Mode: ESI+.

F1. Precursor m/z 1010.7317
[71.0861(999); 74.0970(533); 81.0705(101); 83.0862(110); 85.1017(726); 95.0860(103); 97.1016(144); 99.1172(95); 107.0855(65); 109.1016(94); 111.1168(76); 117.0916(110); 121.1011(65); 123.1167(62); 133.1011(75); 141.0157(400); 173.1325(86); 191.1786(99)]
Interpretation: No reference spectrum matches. No formula scored well. Low-mass fragments fit 173.1325 C13H17+, 123.1167 C9H15+, 117.0916 C6H13O2+, 111.1168 C8H15+, 109.1016 C8H13+, 107.0855 C8H11+, 99.1172 C7H15+, 97.1016 C7H13+, 95.0860 C7H11+, 85.1017 C6H13+, 81.0705 C6H9+, 74.0970 C4H12N+, 71.0861 C5H11+. Retention 11.5 min.

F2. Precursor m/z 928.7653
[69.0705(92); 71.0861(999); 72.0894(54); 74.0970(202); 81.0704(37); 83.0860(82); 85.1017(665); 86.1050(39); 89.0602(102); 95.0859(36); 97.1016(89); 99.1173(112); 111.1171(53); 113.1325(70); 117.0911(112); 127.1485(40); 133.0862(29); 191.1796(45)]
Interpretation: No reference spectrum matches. No formula scored well. Low-mass fragments fit 117.0911 C6H13O2+, 113.1325 C8H17+, 111.1171 C8H15+, 99.1173 C7H15+, 97.1016 C7H13+, 89.0602 C4H9O2+, 85.1017 C6H13+, 83.0860 C6H11+, 74.0970 C4H12N+, 71.0861 C5H11+. Retention 11.6 min.

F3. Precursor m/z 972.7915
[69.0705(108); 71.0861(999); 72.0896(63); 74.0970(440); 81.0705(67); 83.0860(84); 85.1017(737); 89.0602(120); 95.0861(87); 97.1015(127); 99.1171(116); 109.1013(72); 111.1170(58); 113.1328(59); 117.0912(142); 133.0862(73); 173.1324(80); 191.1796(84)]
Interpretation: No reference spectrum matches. No formula scored well. Low-mass fragments fit 173.1324 C13H17+, 117.0912 C6H13O2+, 113.1328 C8H17+, 111.1170 C8H15+, 109.1013 C8H13+, 99.1171 C7H15+, 97.1015 C7H13+, 95.0861 C7H11+, 89.0602 C4H9O2+, 85.1017 C6H13+, 83.0860 C6H11+, 81.0705 C6H9+, 74.0970 C4H12N+, 71.0861 C5H11+. Retention 11.6 min.

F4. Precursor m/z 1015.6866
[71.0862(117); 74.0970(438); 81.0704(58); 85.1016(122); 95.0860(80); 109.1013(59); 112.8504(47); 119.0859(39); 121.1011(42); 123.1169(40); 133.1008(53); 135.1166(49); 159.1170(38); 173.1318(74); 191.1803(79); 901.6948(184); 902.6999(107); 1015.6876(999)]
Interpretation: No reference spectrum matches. No formula scored well. Low-mass fragments fit 159.1170 C12H15+, 123.1169 C9H15+, 119.0859 C9H11+, 109.1013 C8H13+, 95.0860 C7H11+, 85.1016 C6H13+, 81.0704 C6H9+, 74.0970 C4H12N+. Retention 11.6 min.

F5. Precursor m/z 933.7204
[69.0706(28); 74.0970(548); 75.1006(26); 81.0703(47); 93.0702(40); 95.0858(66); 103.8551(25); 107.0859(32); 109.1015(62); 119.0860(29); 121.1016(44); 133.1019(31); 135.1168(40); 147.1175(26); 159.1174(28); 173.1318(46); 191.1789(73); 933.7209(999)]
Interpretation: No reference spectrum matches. No formula scored well. Low-mass fragments fit 159.1174 C12H15+, 135.1168 C10H15+, 119.0860 C9H11+, 109.1015 C8H13+, 107.0859 C8H11+, 95.0858 C7H11+, 93.0702 C7H9+, 81.0703 C6H9+, 74.0970 C4H12N+. Retention 11.6 min.

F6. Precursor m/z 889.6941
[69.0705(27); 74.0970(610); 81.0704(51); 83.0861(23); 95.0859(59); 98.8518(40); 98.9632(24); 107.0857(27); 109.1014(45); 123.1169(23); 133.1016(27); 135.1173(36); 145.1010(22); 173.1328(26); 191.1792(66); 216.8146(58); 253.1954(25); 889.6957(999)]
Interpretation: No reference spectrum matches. No formula scored well. Low-mass fragments fit 135.1173 C10H15+, 109.1014 C8H13+, 95.0859 C7H11+, 81.0704 C6H9+, 74.0970 C4H12N+. Retention 11.7 min.

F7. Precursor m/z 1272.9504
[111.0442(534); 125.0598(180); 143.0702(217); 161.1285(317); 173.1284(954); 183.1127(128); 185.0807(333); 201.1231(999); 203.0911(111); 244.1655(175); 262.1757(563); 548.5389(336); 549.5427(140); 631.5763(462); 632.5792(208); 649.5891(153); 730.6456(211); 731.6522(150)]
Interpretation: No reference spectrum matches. No formula scored well. Low-mass fragments fit 173.1284 C8H17N2O2+, 161.1285 C7H17N2O2+, 143.0702 C7H11O3+, 125.0598 C7H9O2+, 111.0442 C6H7O2+. Retention 11.7 min.

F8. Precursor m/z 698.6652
[57.0705(292) [C4H9+]; 59.0499(106) [C3H7O+]; 60.0450(595) [C2H6NO+]; 69.0704(120) [C5H9+]; 71.0861(149) [C5H11+]; 74.0970(999) [C4H12N+]; 81.0705(184) [C6H9+]; 83.0860(136) [C6H11+]; 95.0860(177) [C7H11+]; 97.1015(103) [C7H13+]; 109.1014(113) [C8H13+]; 121.1015(106); 135.1171(94) [C10H15+]; 191.1791(124) [C14H23+]; 264.2687(206) [C18H34N+]; 282.2789(366) [C18H36NO+]; 300.2893(111); 680.6552(89) [C43H86NO4+ loss of H2O]]
Interpretation: Likely formula C43H87NO5 ([M+H]+, ion C43H88NO5+). Retention 11.7 min.

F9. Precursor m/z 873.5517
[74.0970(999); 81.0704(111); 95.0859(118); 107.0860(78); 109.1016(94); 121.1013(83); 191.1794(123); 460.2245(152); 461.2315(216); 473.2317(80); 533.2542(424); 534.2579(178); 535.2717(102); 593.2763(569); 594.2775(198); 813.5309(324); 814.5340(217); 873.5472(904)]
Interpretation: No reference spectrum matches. No formula scored well. Low-mass fragments fit 109.1016 C8H13+, 107.0860 C8H11+, 95.0859 C7H11+, 81.0704 C6H9+, 74.0970 C4H12N+. Retention 11.8 min.

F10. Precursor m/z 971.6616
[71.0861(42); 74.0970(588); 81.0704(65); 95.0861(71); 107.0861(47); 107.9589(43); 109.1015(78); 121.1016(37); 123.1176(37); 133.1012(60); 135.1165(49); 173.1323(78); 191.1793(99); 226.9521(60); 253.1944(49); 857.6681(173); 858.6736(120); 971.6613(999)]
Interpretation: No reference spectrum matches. No formula scored well. Low-mass fragments fit 173.1323 C13H17+, 109.1015 C8H13+, 107.0861 C8H11+, 95.0861 C7H11+, 81.0704 C6H9+, 74.0970 C4H12N+, 71.0861 C5H11+. Retention 11.8 min.

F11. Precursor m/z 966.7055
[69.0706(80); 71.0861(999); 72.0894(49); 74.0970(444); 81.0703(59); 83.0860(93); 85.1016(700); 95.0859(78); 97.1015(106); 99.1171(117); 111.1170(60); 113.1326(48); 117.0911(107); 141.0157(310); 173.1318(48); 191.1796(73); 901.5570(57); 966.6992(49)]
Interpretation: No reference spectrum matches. No formula scored well. Low-mass fragments fit 117.0911 C6H13O2+, 111.1170 C8H15+, 99.1171 C7H15+, 97.1015 C7H13+, 95.0859 C7H11+, 85.1016 C6H13+, 83.0860 C6H11+, 81.0703 C6H9+, 74.0970 C4H12N+, 71.0861 C5H11+. Retention 11.8 min.

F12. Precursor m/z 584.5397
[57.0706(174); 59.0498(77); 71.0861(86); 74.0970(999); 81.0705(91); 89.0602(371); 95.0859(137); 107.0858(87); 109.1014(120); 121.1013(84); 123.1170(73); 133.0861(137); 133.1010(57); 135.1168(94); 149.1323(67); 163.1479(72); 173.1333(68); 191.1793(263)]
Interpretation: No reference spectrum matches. No formula scored well. Low-mass fragments fit 173.1333 C13H17+, 135.1168 C10H15+, 123.1170 C9H15+, 109.1014 C8H13+, 107.0858 C8H11+, 95.0859 C7H11+, 89.0602 C4H9O2+, 81.0705 C6H9+, 74.0970 C4H12N+, 71.0861 C5H11+. Retention 11.8 min.

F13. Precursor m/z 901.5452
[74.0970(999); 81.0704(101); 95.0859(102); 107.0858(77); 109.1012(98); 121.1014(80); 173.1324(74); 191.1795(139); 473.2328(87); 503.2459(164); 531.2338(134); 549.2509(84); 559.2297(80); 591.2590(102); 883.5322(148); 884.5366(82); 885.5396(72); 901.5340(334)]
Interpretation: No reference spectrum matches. No formula scored well. Low-mass fragments fit 173.1324 C13H17+, 109.1012 C8H13+, 107.0858 C8H11+, 95.0859 C7H11+, 81.0704 C6H9+, 74.0970 C4H12N+. Retention 11.9 min.

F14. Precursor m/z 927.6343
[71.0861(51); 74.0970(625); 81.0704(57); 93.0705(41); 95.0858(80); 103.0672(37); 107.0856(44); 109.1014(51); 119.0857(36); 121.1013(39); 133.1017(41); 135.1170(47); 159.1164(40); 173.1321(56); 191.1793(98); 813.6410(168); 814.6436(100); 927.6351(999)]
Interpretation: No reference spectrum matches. No formula scored well. Low-mass fragments fit 135.1170 C10H15+, 119.0857 C9H11+, 109.1014 C8H13+, 107.0856 C8H11+, 95.0858 C7H11+, 93.0705 C7H9+, 81.0704 C6H9+, 74.0970 C4H12N+, 71.0861 C5H11+. Retention 11.9 min.

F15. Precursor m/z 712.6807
[57.0705(231) [C4H9+]; 60.0450(575) [C2H6NO+]; 69.0705(109) [C5H9+]; 71.0861(94) [C5H11+]; 74.0970(999) [C4H12N+]; 81.0704(94) [C6H9+]; 83.0860(93) [C6H11+]; 93.0704(66) [C7H9+]; 95.0859(147) [C7H11+]; 97.1012(67) [C7H13+]; 109.1015(99) [C8H13+]; 121.1016(75); 191.1792(90) [C14H23+]; 278.2839(176) [C19H36N+]; 296.2945(310) [C19H38NO+]; 297.2987(72); 314.3057(96) [C19H40NO2+]; 694.6701(73) [C44H88NO4+ loss of H2O]]
Interpretation: Likely the lipid Cer 44:0;O4 (C44H89NO5, [M+H]+). Retention 11.9 min.

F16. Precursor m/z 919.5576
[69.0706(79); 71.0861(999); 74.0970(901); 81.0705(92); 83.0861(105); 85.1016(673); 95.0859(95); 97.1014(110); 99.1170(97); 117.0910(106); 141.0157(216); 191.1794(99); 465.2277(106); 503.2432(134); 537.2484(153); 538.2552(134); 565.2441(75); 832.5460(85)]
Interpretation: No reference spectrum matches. No formula scored well. Low-mass fragments fit 117.0910 C6H13O2+, 99.1170 C7H15+, 97.1014 C7H13+, 95.0859 C7H11+, 85.1016 C6H13+, 83.0861 C6H11+, 81.0705 C6H9+, 74.0970 C4H12N+, 71.0861 C5H11+. Retention 11.9 min.

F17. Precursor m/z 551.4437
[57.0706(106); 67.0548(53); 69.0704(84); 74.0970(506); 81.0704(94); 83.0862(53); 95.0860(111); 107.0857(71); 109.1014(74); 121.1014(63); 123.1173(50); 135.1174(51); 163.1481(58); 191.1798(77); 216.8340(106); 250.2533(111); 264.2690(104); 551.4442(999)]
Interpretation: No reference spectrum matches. No formula scored well. Low-mass fragments fit 163.1481 C12H19+, 135.1174 C10H15+, 123.1173 C9H15+, 109.1014 C8H13+, 107.0857 C8H11+, 95.0860 C7H11+, 81.0704 C6H9+, 74.0970 C4H12N+, 69.0704 C5H9+, 67.0548 C5H7+. Retention 11.9 min.

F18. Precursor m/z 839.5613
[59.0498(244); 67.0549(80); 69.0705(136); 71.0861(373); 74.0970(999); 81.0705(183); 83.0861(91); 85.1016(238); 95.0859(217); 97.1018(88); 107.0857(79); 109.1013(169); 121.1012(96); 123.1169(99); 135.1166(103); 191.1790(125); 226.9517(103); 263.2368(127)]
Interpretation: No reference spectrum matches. No formula scored well. Low-mass fragments fit 135.1166 C10H15+, 123.1169 C9H15+, 109.1013 C8H13+, 107.0857 C8H11+, 97.1018 C7H13+, 95.0859 C7H11+, 85.1016 C6H13+, 83.0861 C6H11+, 81.0705 C6H9+, 74.0970 C4H12N+, 71.0861 C5H11+, 69.0705 C5H9+. Retention 11.9 min.

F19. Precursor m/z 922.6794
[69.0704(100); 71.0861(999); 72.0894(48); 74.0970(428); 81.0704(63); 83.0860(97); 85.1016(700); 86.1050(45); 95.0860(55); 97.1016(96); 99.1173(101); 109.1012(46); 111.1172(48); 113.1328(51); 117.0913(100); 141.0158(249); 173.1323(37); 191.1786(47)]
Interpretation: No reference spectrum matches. No formula scored well. Low-mass fragments fit 117.0913 C6H13O2+, 113.1328 C8H17+, 99.1173 C7H15+, 97.1016 C7H13+, 95.0860 C7H11+, 85.1016 C6H13+, 83.0860 C6H11+, 81.0704 C6H9+, 74.0970 C4H12N+, 71.0861 C5H11+, 69.0704 C5H9+. Retention 11.9 min.

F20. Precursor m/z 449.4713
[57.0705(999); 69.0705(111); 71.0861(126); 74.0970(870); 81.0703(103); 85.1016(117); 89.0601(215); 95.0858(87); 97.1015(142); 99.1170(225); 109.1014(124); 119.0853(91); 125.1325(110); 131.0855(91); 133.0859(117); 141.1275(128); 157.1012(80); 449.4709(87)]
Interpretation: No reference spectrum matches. No formula scored well. Low-mass fragments fit 157.1012 C12H13+, 141.1275 C9H17O+, 131.0855 C10H11+, 125.1325 C9H17+, 119.0853 C9H11+, 109.1014 C8H13+, 99.1170 C7H15+, 97.1015 C7H13+, 95.0858 C7H11+, 89.0601 C4H9O2+, 85.1016 C6H13+, 81.0703 C6H9+, 74.0970 C4H12N+, 71.0861 C5H11+. Retention 12.0 min.

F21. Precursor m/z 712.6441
[57.0706(178) [C4H9+]; 60.0451(340); 69.0705(70) [C5H9+]; 71.0859(43) [C5H11+]; 74.0970(999); 75.1003(50); 81.0706(70) [C6H9+]; 83.0861(56) [C6H11+]; 95.0859(84) [C7H11+]; 97.1015(48) [C7H13+]; 109.1016(43) [C8H13+]; 121.1010(45); 191.1790(61) [C14H23+]; 278.2840(92) [C19H36N+]; 296.2944(185) [C19H38NO+]; 297.2983(42); 314.3064(51) [C19H40NO2+]; 694.6701(64)]
Interpretation: Tentative composition C43H86NO6+. Retention 12.0 min.

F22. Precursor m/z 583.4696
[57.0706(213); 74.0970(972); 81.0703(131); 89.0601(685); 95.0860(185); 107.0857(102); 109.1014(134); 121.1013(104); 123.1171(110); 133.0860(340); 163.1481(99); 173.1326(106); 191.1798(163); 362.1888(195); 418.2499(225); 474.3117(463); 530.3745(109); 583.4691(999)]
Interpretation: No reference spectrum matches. No formula scored well. Low-mass fragments fit 173.1326 C13H17+, 163.1481 C12H19+, 123.1171 C9H15+, 109.1014 C8H13+, 107.0857 C8H11+, 95.0860 C7H11+, 89.0601 C4H9O2+, 81.0703 C6H9+, 74.0970 C4H12N+. Retention 12.1 min.

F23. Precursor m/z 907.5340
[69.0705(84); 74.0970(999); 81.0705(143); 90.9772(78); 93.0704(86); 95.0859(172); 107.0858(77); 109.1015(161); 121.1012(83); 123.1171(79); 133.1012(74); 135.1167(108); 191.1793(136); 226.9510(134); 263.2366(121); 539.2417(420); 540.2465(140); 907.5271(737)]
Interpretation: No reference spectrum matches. No formula scored well. Low-mass fragments fit 135.1167 C10H15+, 123.1171 C9H15+, 109.1015 C8H13+, 107.0858 C8H11+, 95.0859 C7H11+, 93.0704 C7H9+, 81.0705 C6H9+, 74.0970 C4H12N+, 69.0705 C5H9+. Retention 12.1 min.

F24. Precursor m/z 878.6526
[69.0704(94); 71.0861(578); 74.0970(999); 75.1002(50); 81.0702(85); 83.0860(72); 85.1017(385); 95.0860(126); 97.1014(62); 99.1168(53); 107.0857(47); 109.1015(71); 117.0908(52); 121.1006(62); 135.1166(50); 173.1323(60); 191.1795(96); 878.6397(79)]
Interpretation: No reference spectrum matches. No formula scored well. Low-mass fragments fit 117.0908 C6H13O2+, 109.1015 C8H13+, 99.1168 C7H15+, 97.1014 C7H13+, 95.0860 C7H11+, 85.1017 C6H13+, 83.0860 C6H11+, 81.0702 C6H9+, 74.0970 C4H12N+, 71.0861 C5H11+, 69.0704 C5H9+. Retention 12.1 min.

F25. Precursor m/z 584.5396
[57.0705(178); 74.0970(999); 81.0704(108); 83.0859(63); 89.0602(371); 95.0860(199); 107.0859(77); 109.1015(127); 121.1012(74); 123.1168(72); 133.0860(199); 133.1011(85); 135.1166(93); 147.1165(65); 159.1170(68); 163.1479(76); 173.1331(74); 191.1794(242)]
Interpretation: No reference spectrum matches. No formula scored well. Low-mass fragments fit 173.1331 C13H17+, 159.1170 C12H15+, 135.1166 C10H15+, 123.1168 C9H15+, 109.1015 C8H13+, 107.0859 C8H11+, 95.0860 C7H11+, 89.0602 C4H9O2+, 83.0859 C6H11+, 81.0704 C6H9+, 74.0970 C4H12N+. Retention 12.2 min.

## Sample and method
Source given for the study: environmental samples
Instrument: Q Exactive HF
Preparation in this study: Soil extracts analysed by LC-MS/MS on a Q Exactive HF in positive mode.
Material: forest soil
Setting: forest
Method: positive mode LC-MS/MS, Q Exactive HF
Title: Tuebingen Forest Soil Meta-Metabolome
